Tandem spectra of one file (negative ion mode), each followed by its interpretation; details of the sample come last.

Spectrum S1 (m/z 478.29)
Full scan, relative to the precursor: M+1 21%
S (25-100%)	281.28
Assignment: Tentatively the lipid LPE 18:1 (C23H46NO7P, [M-H]-). This scan alone may not settle the call. Estimated probability 0.66. Elutes at 5290 s. CE 35.

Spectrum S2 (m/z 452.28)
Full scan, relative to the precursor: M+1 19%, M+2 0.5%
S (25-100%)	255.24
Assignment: Ion formula probably C21H43NO7P-. This scan alone may not settle the call. Elutes at 5147 s. CE 35.

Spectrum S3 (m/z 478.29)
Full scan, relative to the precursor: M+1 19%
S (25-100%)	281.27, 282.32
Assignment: Ion formula probably C23H45NO7P-. This scan alone may not settle the call. Elutes at 5173 s. CE 35.

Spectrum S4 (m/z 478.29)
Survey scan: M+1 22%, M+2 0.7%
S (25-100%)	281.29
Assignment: Ion formula probably C23H45NO7P-. This scan alone may not settle the call. Elutes at 5179 s. CE 35.

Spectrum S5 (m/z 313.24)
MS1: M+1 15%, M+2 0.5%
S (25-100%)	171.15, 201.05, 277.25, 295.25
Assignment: Ion formula probably C18H33O4-. This scan alone may not settle the call. Elutes at 4726 s. CE 35.

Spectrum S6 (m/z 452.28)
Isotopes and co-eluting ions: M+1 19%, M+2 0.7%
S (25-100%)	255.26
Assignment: Tentatively the lipid LPE 16:0 (C21H44NO7P, [M-H]-). This scan alone may not settle the call. Estimated probability 0.61. Elutes at 5142 s. CE 35.

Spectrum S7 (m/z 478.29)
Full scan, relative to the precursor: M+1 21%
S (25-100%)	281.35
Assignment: Ion formula probably C23H45NO7P-. This scan alone may not settle the call. Elutes at 5287 s. CE 35.

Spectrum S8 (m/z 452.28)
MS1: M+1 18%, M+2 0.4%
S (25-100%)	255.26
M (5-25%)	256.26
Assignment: Ion formula probably C21H43NO7P-. This scan alone may not settle the call. Elutes at 5152 s. CE 35.

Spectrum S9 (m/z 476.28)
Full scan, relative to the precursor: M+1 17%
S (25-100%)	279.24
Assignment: Ion formula probably C23H43NO7P-. This scan alone may not settle the call. Elutes at 4825 s. CE 35.

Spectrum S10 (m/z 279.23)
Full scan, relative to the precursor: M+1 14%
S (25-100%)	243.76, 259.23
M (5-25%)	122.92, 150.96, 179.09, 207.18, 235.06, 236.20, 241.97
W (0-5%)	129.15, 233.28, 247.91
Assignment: Ion formula C18H31O2-; adduct and structure open. This scan alone may not settle the call. Elutes at 4840 s. CE 35.

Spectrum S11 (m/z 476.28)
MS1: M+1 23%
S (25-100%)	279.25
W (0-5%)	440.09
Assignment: Tentatively the lipid LPE 18:2 (C23H44NO7P, [M-H]-). This scan alone may not settle the call. Estimated probability 0.67. Elutes at 4903 s. CE 35.

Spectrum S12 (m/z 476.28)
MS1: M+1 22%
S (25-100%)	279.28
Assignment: Ion formula probably C23H43NO7P-. This scan alone may not settle the call. Elutes at 4872 s. CE 35.

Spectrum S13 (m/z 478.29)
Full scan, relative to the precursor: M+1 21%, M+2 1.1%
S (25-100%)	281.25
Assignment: Ion formula probably C23H45NO7P-. Estimated probability 0.65. Elutes at 5182 s. CE 35.

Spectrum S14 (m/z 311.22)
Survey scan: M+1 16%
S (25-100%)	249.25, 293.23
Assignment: Ion formula probably C18H31O4-. This scan alone may not settle the call. Elutes at 5119 s. CE 35.

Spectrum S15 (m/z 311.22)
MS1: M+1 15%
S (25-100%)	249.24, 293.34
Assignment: Ion formula probably C18H31O4-. This scan alone may not settle the call. Elutes at 5142 s. CE 35.

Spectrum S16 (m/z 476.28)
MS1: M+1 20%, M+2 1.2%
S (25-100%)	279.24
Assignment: Ion formula probably C23H43NO7P-. Elutes at 4878 s. CE 35.

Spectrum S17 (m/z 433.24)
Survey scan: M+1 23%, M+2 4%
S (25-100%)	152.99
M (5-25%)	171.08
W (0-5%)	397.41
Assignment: Likely the lipid LPA 18:2 (C21H39O7P, [M-H]-). Estimated probability 0.74. Elutes at 5259 s. CE 35.

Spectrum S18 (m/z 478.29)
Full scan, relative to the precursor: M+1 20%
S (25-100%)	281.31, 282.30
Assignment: Ion formula probably C23H45NO7P-. This scan alone may not settle the call. Elutes at 5276 s. CE 35.

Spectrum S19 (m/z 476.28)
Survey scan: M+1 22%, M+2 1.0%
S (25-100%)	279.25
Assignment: Ion formula probably C23H43NO7P-. This scan alone may not settle the call. Elutes at 4875 s. CE 35.

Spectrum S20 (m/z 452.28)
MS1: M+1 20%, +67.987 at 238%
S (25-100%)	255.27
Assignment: Tentatively the lipid LPE 16:0 (C21H44NO7P, [M-H]-). This scan alone may not settle the call. Estimated probability 0.50. Elutes at 5028 s. CE 35.

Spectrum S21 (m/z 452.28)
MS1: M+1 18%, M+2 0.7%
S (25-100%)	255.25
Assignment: Ion formula probably C21H43NO7P-. This scan alone may not settle the call. Elutes at 5144 s. CE 35.

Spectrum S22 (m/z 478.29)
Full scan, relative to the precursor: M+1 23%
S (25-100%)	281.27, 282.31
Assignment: Ion formula probably C23H45NO7P-. This scan alone may not settle the call. Elutes at 5170 s. CE 35.

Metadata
Listed for the study as a whole: food metagenome, blank sample
Mass spectrometer: LTQ-FT (Thermo Fisher Scientific)
This injection: organism: food metagenome; food: Pork sausage Vienna
Dataset: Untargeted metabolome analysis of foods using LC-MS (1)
